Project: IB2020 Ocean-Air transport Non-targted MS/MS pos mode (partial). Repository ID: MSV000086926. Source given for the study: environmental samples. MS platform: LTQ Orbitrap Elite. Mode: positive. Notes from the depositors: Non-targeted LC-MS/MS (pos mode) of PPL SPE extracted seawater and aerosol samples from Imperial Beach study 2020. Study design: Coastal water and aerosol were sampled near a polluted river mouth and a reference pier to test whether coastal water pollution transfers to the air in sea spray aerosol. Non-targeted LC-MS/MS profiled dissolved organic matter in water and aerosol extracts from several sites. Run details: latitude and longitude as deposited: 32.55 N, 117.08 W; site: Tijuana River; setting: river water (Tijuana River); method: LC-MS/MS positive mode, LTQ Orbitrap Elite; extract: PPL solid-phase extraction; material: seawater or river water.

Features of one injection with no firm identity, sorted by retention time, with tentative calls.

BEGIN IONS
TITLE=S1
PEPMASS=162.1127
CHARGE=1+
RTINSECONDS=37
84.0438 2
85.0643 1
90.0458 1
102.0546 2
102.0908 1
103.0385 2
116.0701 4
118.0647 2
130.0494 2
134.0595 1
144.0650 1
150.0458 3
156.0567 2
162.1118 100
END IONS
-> Best ion formula, uncertain: C7H16NO3+.

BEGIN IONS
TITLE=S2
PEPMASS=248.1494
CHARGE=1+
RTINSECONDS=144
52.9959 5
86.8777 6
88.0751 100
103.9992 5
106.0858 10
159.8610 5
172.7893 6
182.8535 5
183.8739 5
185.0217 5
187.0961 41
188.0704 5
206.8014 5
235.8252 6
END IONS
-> Likely formula C11H21NO5 ([M+H]+, ion C11H22NO5+). A better scan would help confirm this.
Annotated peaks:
88.0751 C4H10NO+
106.0858 C4H12NO2+
187.0961 C9H15O4+ loss of C2H7NO
Candidates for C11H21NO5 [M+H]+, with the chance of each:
7-[bis(2-hydroxyethyl)amino]-7-oxoheptanoic acid, O=C(O)CCCCCC(=O)N(CCO)CCO (7%)
O=C(O)CCCCCC(=O)OCCNCCO (in silico) (5%)
none of these (88%)

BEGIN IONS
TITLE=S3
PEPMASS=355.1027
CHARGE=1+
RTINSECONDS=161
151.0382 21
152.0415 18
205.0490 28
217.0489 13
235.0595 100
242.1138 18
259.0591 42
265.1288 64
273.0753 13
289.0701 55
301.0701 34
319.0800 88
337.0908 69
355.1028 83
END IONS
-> Tentatively Biflorin, Cc1cc(=O)c2c(O)c(C3OC(CO)C(O)C(O)C3O)c(O)cc2o1 or a related isomer (C16H18O9, [M+H]+).
Annotated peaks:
151.0382 C8H7O3+
205.0490 C11H9O4+
217.0489 C12H9O4+
235.0595 C12H11O5+
259.0591 C14H11O5+ loss of C2H8O4
273.0753 C15H13O5+ loss of CH6O4
289.0701 C15H13O6+ loss of CH6O3
301.0701 C16H13O6+ loss of 3 H2O
319.0800 C16H15O7+ loss of 2 H2O
337.0908 C16H17O8+ loss of H2O
355.1028 C16H19O9+ precursor
Candidates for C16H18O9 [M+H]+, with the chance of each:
Biflorin, Cc1cc(=O)c2c(O)c(C3OC(CO)C(O)C(O)C3O)c(O)cc2o1 (37%)
Isobiflorin, Cc1cc(=O)c2c(O)cc(O)c(C3OC(CO)C(O)C(O)C3O)c2o1 (21%)
none of these (42%)

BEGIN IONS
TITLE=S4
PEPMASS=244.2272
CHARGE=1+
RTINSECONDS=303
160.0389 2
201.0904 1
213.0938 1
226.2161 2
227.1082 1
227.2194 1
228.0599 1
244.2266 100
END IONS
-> Likely formula C14H29NO2 ([M+H]+, ion C14H30NO2+).

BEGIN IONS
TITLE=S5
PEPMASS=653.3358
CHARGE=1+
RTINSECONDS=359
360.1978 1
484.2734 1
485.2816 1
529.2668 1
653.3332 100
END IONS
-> Composition C28H54NaO15+; not identified further. This ion alone may not settle the call.

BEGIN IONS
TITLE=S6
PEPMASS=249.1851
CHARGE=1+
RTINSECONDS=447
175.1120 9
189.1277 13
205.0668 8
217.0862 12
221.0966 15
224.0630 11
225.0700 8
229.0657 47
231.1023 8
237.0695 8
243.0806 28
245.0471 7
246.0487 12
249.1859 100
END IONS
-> Composition C16H25O2+; not identified further. A better scan would help confirm this.

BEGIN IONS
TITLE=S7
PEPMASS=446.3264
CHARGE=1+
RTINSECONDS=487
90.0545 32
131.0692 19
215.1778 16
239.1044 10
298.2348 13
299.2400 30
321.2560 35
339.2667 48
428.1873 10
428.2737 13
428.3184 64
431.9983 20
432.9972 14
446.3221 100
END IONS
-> Composition C27H44NO4+; not identified further.

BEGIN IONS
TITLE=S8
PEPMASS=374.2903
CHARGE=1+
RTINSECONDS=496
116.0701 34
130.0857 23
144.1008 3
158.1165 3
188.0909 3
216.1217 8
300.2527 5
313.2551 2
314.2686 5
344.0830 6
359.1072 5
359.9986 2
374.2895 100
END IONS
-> Likely formula C20H40NO5 ([M]+, ion C20H40NO5+).
Annotated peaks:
116.0701 C5H10NO2+
130.0857 C6H12NO2+
144.1008 C7H14NO2+
158.1165 C8H16NO2+
188.0909 C8H14NO4+
216.1217 C10H18NO4+
300.2527 C17H34NO3+ loss of C3H6O2
314.2686 C18H36NO3+ loss of C2H4O2
374.2895 C20H40NO5+ precursor

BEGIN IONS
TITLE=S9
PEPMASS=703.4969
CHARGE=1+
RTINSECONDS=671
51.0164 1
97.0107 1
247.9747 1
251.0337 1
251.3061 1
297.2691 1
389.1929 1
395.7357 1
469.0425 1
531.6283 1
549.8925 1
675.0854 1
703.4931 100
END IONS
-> Composition C36H72NaO11+; not identified further. This ion alone may not settle the call.

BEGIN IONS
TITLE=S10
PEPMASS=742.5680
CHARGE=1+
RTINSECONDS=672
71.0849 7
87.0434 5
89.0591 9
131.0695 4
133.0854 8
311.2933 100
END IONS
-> Likely formula C38H76O12 ([M+NH4]+, ion C38H80NO12+). A better scan would help confirm this.
Annotated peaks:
71.0849 C5H11+
87.0434 C4H7O2+
89.0591 C4H9O2+
131.0695 C6H11O3+
133.0854 C6H13O3+
311.2933 C20H39O2+
Candidates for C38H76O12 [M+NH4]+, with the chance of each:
CCCCCCCCCCCCCCCCCC(=O)OCCOCCOCCOCCOCCOCCOCCOCCOCCOCCO (39%)
none of these (61%)

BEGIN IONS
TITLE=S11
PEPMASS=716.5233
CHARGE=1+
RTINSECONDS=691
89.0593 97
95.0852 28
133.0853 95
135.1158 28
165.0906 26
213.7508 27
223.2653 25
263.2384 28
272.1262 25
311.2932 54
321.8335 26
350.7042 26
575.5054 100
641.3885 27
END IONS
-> Best ion formula, uncertain: C39H75NO8P+.

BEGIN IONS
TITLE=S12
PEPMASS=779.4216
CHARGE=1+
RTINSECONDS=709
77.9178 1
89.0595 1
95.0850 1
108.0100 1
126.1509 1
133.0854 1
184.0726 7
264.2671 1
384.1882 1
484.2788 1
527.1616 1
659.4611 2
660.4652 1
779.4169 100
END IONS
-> Small ions: 133.0854 C6H13O3+, 95.0850 C7H11+, 89.0595 C4H9O2+. Possible markers: 133.0854 (polyethylene glycol unit).
